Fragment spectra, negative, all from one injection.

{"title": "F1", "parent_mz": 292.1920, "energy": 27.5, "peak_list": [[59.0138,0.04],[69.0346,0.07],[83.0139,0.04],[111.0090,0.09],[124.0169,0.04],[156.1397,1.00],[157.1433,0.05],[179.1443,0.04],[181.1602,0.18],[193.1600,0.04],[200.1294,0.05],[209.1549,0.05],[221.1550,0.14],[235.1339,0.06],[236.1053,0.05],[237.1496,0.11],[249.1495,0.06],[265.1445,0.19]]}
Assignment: Tentatively Nonivamide, CCCCCCCCC(=O)NCc1ccc(O)c(OC)c1 (C17H27NO3, [M-H]-). Class: Phenols.
Annotated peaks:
59.0138: C2H3O2-
69.0346: C4H5O-
83.0139: C4H3O2-
111.0090: C5H3O3-
156.1397: C9H18NO-
179.1443: C12H19O-
181.1602: C12H21O-
193.1600: C13H21O-
200.1294: C10H18NO3-
209.1549: C13H21O2-
221.1550: C14H21O2-
235.1339: C14H19O3-
237.1496: C14H21O3-
249.1495: C15H21O3-
Candidates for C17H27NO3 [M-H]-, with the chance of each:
Nonivamide, CCCCCCCCC(=O)NCc1ccc(O)c(OC)c1 (68%)
Nordihydrocapsaicin, COc1cc(CNC(=O)CCCCCC(C)C)ccc1O (16%)
not listed (16%)

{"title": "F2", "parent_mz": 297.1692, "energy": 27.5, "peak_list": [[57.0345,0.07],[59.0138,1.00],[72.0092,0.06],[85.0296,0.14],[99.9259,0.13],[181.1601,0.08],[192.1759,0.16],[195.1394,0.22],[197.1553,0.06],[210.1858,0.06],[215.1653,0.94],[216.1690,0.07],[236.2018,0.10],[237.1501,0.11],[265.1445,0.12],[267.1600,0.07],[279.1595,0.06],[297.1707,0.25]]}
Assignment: Mass differences fit CH4O to 265.1445. Formula candidates: C16H25O5- (72% of fragment height). Top candidate: [M-H]- of C16H26O5. If C16H25O5-: assigned ions: 279.1595 C16H23O4-, 267.1600 C15H23O4-, 265.1445 C15H21O4-, 237.1501 C14H21O3-, 215.1653 C12H23O3-, 197.1553 C12H21O2-, 195.1394 C12H19O2-, 181.1601 C12H21O-, 85.0296 C4H5O2-, 59.0138 C2H3O2-, 57.0345 C3H5O-.

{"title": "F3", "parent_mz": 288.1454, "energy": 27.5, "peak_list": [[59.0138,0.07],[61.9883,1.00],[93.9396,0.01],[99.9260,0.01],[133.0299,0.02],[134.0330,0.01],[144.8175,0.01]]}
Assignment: Best ion formula, uncertain: C13H22NO6-.
Annotated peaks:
59.0138: C2H3O2-

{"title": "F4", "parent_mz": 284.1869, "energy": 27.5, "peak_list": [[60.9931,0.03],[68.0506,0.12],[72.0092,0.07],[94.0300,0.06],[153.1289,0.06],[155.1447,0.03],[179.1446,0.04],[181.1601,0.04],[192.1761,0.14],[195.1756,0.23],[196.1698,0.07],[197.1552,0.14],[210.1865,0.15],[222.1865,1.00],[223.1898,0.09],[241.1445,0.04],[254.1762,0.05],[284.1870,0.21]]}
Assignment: Likely formula C15H27NO4 ([M-H]-, ion C15H26NO4-).
Annotated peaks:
68.0506: C4H6N-
72.0092: C2H2NO2-
94.0300: C5H4NO-
153.1289: C10H17O-
179.1446: C12H19O-
181.1601: C12H21O-
192.1761: C13H22N-
195.1756: C13H23O-
197.1552: C12H21O2-
210.1865: C13H24NO-
222.1865: C14H24NO-
254.1762: C14H24NO3-
284.1870: C15H26NO4- (precursor)

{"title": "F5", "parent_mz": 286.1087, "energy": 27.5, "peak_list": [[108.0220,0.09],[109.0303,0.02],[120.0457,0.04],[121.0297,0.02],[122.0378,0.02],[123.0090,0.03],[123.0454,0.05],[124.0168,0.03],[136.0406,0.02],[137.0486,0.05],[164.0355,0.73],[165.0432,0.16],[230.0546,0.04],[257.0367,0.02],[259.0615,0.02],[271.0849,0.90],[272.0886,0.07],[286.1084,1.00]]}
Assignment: Tentatively COc1cc(C(=O)NCCc2ccc(O)cc2)ccc1O or a related isomer (C16H17NO4, [M-H]-).
Annotated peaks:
108.0220: C6H4O2-•
120.0457: C7H6NO-
123.0454: C7H7O2-
164.0355: C8H6NO3-
165.0432: C8H7NO3-•
271.0849: C15H13NO4-•
286.1084: C16H16NO4- (precursor)
Candidates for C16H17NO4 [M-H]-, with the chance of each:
COc1cc(C(=O)NCCc2ccc(O)cc2)ccc1O (22%)
COc1cc(C(=O)NCC(O)c2ccccc2)ccc1O (in silico) (9%)
not listed (69%)

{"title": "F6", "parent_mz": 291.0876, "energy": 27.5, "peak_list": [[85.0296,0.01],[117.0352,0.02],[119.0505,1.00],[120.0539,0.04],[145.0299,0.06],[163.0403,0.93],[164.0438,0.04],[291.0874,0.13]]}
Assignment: Likely formula C15H16O6 ([M-H]-, ion C15H15O6-).
Annotated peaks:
119.0505: C8H7O-
145.0299: C9H5O2-
163.0403: C9H7O3-
291.0874: C15H15O6- (precursor)
Candidates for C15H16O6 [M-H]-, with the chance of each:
O=C(C=Cc1ccc(O)cc1)OC1C(O)C=CC(O)C1O (in silico) (6%)
O=C(C=Cc1ccc(O)cc1)OC1C=CC(O)C(O)C1O (in silico) (4%)
not listed (90%)

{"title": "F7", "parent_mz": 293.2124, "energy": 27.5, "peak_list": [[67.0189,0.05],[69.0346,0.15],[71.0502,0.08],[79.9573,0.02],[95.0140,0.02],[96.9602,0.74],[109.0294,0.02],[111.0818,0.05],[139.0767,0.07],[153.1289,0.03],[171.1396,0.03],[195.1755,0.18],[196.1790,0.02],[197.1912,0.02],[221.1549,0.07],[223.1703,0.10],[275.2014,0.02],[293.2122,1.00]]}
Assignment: Best ion formula, uncertain: C18H29O3-.

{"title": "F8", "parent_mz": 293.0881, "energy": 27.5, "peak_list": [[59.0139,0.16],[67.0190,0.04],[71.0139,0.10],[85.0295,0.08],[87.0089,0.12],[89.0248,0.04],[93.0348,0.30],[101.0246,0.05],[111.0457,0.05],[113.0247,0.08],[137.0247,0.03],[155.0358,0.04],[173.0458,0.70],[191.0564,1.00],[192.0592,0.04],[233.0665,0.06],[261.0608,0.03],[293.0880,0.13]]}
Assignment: Likely formula C11H18O9 ([M-H]-, ion C11H17O9-).
Annotated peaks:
59.0139: C2H3O2-
67.0190: C4H3O-
71.0139: C3H3O2-
85.0295: C4H5O2-
87.0089: C3H3O3-
93.0348: C6H5O-
101.0246: C4H5O3-
111.0457: C6H7O2-
113.0247: C5H5O3-
173.0458: C7H9O5-
191.0564: C7H11O6-
233.0665: C9H13O7-
293.0880: C11H17O9- (precursor)

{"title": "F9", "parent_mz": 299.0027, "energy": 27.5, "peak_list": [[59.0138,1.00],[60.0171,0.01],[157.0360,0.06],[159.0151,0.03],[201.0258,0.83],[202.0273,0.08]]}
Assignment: Mass differences fit H3PO4 to 201.0258. Low-mass fragments fit 59.0138 C2H3O2-.

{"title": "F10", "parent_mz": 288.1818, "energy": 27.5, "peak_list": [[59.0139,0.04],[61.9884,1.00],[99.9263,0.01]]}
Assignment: Best ion formula, uncertain: C14H26NO5-.

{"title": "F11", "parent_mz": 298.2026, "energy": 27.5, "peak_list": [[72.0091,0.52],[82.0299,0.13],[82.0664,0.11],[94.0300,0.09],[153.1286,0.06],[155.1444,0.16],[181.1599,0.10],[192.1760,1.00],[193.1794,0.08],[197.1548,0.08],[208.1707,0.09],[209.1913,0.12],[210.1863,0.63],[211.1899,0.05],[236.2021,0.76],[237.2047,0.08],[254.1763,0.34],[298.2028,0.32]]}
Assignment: Best ion formula, uncertain: C16H28NO4-.
Annotated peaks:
72.0091: C2H2NO2-
82.0299: C4H4NO-
82.0664: C5H8N-
94.0300: C5H4NO-
153.1286: C10H17O-
155.1444: C10H19O-
181.1599: C12H21O-
192.1760: C13H22N-
197.1548: C12H21O2-
208.1707: C13H22NO-
209.1913: C14H25O-
210.1863: C13H24NO-
236.2021: C15H26NO-
254.1763: C14H24NO3-
298.2028: C16H28NO4- (precursor)

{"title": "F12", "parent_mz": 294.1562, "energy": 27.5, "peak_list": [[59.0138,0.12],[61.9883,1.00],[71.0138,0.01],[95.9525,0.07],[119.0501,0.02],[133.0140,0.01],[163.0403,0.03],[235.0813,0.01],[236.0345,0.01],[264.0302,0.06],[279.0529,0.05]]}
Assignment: Low-mass fragments fit 59.0138 C2H3O2-. Formula candidates: C12H24NO7- (66% of fragment height).

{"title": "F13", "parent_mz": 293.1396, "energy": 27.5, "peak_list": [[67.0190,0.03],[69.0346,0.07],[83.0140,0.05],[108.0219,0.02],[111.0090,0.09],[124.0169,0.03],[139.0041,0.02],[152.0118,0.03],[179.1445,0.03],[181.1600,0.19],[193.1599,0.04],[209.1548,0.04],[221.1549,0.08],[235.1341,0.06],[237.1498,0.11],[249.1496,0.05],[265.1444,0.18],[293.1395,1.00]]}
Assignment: Likely formula C16H22O5 ([M-H]-, ion C16H21O5-).
Annotated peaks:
67.0190: C4H3O-
69.0346: C4H5O-
83.0140: C4H3O2-
108.0219: C6H4O2-•
111.0090: C5H3O3-
124.0169: C6H4O3-•
152.0118: C7H4O4-•
179.1445: C12H19O-
193.1599: C13H21O-
209.1548: C13H21O2-
221.1549: C14H21O2-
235.1341: C14H19O3-
237.1498: C14H21O3-
249.1496: C15H21O3-
265.1444: C15H21O4-
293.1395: C16H21O5- (precursor)

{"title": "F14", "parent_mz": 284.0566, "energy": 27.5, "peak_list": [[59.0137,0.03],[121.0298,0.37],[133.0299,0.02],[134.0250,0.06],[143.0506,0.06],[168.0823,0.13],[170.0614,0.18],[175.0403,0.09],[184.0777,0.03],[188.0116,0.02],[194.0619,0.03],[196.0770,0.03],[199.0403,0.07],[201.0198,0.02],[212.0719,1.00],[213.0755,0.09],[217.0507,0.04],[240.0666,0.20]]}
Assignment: Likely formula C15H11NO5 ([M-H]-, ion C15H10NO5-).
Annotated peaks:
121.0298: C7H5O2-
134.0250: C7H4NO2-
143.0506: C10H7O-
168.0823: C12H10N-
170.0614: C11H8NO-
175.0403: C10H7O3-
199.0403: C12H7O3-
212.0719: C13H10NO2-
217.0507: C12H9O4-
240.0666: C14H10NO3-

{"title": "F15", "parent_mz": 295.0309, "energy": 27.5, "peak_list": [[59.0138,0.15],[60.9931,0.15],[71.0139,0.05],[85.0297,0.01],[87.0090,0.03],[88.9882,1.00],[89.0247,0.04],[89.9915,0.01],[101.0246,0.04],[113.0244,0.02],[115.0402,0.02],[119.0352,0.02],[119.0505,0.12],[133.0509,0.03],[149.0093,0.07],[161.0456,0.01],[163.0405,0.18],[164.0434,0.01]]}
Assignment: Formula candidates: C9H11O11- (82% of fragment height); C10H15O6S2- (91% of fragment height). Top candidate: [M-H]- of C9H12O11. If C9H11O11-: main product ions: 149.0093 C4H5O6-, 101.0246 C4H5O3-, 89.0247 C3H5O3-, 88.9882 C2HO4-, 71.0139 C3H3O2-, 60.9931 CHO3-, 59.0138 C2H3O2-.

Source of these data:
Organism listed for the study: Houttuynia cordata
Mass spectrometer: Q Exactive
Study: Reference metabolome of Houttuynia cordata, several tissues, redundant spectra removed
